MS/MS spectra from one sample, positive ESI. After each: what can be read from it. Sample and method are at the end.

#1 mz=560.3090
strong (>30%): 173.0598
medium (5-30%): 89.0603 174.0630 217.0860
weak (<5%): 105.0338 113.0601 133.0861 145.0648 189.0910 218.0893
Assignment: By mass alone: 89.0603 C4H9O2+. Formula: undetermined. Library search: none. RT 11.4 min.

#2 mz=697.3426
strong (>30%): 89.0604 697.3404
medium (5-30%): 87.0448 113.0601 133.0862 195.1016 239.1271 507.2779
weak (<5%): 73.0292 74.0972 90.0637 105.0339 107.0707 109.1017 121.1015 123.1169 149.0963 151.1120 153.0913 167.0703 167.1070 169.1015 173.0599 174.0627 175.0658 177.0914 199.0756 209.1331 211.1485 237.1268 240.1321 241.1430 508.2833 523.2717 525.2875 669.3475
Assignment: By mass alone: 169.1015 C13H13+, 123.1169 C9H15+, 121.1015 C9H13+, 113.0601 C6H9O2+, 109.1017 C8H13+, 89.0604 C4H9O2+, 87.0448 C4H7O2+, 73.0292 C3H5O2+. Often a marker: 89.0604 (polyethylene glycol unit); isomers are possible. Formula: undetermined. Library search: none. RT 11.4 min.

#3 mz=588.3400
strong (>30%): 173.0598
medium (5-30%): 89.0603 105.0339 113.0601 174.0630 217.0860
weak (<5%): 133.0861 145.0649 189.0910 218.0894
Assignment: By mass alone: 113.0601 C6H9O2+, 89.0603 C4H9O2+. Formula: undetermined. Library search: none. RT 11.4 min.

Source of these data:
Species: Theonella swinhoei
Acquired on: Q Exactive
Sample: strain: yellow chemotype
Data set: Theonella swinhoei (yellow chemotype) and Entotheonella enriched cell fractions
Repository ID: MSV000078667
